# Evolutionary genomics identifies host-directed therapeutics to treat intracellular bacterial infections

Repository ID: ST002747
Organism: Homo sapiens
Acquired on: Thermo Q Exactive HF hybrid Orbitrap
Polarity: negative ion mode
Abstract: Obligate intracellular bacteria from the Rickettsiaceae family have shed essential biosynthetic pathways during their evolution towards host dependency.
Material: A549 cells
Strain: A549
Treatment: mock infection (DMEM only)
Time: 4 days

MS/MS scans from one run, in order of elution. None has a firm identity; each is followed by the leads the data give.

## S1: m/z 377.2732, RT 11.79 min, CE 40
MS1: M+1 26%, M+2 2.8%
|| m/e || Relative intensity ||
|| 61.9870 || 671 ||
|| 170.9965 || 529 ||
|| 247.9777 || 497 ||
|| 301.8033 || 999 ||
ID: Best ion formula, uncertain: C20H41O4S-. Another ion of the same compound would help confirm this. Much of the strong signal is not assigned to this ion.

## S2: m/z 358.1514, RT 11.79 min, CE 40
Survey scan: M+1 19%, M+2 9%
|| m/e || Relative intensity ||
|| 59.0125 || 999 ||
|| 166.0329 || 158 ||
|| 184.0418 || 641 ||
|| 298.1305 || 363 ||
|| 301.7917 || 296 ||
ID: Reads as metal adduct ion. Confidence 0.59.

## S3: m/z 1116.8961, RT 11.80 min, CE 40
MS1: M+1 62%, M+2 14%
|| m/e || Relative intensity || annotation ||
|| 162.1743 || 69 ||  ||
|| 397.3114 || 73 || C27H41O2- ||
|| 500.1080 || 78 ||  ||
|| 622.1652 || 77 ||  ||
|| 926.7648 || 74 ||  ||
|| 1026.8368 || 92 ||  ||
|| 1056.8727 || 999 || C65H119NO7P- ||
ID: Tentatively the lipid PE O-60:6 (C65H120NO7P, [M+CH3COO]-). Confidence 0.59.

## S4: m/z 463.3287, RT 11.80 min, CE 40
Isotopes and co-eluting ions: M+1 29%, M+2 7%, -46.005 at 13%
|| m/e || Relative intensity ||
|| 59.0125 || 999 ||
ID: Best ion formula, uncertain: C24H47O8-. A better scan would help confirm this.

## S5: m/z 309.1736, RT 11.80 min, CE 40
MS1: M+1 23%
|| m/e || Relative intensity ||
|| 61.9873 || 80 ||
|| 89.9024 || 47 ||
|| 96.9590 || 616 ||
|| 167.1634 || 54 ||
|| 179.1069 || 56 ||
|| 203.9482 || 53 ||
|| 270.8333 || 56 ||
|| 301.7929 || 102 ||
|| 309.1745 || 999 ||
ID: The ion is C14H29O5S-. A better scan would help confirm this.

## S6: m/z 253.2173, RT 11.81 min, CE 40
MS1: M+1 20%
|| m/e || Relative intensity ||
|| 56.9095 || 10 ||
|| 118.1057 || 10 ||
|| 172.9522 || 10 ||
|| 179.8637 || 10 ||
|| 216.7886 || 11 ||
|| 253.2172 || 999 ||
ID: The ion is C16H29O2-. A better scan would help confirm this.

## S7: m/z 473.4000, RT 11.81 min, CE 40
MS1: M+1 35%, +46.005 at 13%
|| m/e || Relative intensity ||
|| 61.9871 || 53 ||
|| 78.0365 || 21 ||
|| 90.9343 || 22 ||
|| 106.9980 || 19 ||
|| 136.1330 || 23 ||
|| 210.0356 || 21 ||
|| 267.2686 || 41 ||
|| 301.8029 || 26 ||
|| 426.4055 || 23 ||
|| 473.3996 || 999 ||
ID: Best ion formula, uncertain: C31H53O3-. A better scan would help confirm this.

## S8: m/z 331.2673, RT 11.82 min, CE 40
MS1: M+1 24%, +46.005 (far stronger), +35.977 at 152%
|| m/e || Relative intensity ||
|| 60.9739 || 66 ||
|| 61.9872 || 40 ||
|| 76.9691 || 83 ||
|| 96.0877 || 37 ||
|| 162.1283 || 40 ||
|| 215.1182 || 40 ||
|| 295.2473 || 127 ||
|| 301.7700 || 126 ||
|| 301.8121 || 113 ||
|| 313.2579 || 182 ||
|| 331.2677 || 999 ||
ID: Best ion formula, uncertain: C19H39O2S-. A better scan would help confirm this.

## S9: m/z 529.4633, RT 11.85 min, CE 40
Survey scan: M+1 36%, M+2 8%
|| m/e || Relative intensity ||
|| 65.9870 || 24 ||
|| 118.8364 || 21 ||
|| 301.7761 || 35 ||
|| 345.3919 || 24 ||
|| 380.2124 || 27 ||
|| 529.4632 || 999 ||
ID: Best ion formula, uncertain: C35H61O3-. A better scan would help confirm this.

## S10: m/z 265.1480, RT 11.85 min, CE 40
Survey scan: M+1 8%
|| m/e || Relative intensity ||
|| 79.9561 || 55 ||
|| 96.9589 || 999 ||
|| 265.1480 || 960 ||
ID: The ion is C12H25O4S-. A better scan would help confirm this.

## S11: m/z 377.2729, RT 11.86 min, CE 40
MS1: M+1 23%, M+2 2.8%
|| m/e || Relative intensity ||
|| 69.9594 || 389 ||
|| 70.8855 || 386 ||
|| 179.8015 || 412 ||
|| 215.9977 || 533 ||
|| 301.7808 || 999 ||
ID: Best ion formula, uncertain: C20H41O4S-. Another ion of the same compound would help confirm this. Much of the strong signal is not assigned to this ion.

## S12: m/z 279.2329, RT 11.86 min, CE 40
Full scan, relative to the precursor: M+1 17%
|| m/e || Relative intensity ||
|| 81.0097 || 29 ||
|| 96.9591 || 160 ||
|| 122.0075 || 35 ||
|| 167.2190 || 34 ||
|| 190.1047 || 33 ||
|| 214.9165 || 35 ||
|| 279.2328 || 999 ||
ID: The ion is C18H31O2-. A better scan would help confirm this.

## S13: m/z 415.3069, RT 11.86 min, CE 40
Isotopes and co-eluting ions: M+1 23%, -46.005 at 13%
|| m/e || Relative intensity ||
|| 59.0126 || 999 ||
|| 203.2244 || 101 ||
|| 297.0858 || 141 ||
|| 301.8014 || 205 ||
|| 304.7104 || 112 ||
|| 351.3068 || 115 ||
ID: Best ion formula, uncertain: C23H43O6-.

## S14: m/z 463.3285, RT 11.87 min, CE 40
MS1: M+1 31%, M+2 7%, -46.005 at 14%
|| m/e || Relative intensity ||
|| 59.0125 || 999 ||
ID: Best ion formula, uncertain: C24H47O8-. A better scan would help confirm this.

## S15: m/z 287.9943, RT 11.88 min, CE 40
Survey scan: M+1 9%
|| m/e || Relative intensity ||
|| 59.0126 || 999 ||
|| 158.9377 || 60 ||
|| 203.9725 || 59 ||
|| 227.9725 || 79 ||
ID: Candidate ion formulas, none certain: C8H6N3O7S- (score 0.13, explains 62%). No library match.

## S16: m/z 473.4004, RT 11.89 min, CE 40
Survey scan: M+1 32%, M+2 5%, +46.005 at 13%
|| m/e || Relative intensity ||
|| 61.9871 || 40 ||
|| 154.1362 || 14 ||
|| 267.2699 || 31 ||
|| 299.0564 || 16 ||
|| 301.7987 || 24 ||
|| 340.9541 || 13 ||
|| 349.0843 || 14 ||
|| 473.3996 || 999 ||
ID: Best ion formula, uncertain: C31H53O3-. A better scan would help confirm this.

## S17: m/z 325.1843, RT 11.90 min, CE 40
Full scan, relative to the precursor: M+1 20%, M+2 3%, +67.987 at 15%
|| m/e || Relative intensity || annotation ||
|| 61.9871 || 35 ||  ||
|| 183.0110 || 371 || C8H7O3S- ||
|| 184.0182 || 29 ||  ||
|| 197.0270 || 31 || C9H9O3S- ||
|| 301.7718 || 25 ||  ||
|| 325.1841 || 999 || C18H29O3S- (precursor) ||
ID: Likely formula C18H30O3S ([M-H]-, ion C18H29O3S-). Class: Benzene and substituted derivatives. A better scan would help confirm this. Confidence 0.93.
Chance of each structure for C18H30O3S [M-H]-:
0.16 4-dodecan-3-ylbenzenesulfonic acid, CCCCCCCCCC(CC)c1ccc(S(=O)(=O)O)cc1
0.11 4-dodecan-6-ylbenzenesulfonic acid, CCCCCCC(CCCCC)c1ccc(S(=O)(=O)O)cc1
0.06 4-dodecan-2-ylbenzenesulfonic acid, CCCCCCCCCCC(C)c1ccc(S(=O)(=O)O)cc1
0.05 Dodecylbenzenesulfonic acid, CCCCCCCCCCCCc1ccc(S(=O)(=O)O)cc1
0.62 not listed

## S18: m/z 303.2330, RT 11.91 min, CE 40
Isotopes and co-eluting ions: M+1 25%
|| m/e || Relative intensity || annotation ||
|| 133.8962 || 60 ||  ||
|| 259.2430 || 101 || C19H31- ||
|| 303.2329 || 999 || C20H31O2- (precursor) ||
ID: Likely formula C20H32O2 ([M-H]-, ion C20H31O2-). A better scan would help confirm this. Confidence 0.83.

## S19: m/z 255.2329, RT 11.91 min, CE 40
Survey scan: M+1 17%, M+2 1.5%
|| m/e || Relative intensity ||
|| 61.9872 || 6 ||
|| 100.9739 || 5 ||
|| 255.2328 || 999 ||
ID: Best ion formula, uncertain: C16H31O2-. A better scan would help confirm this.
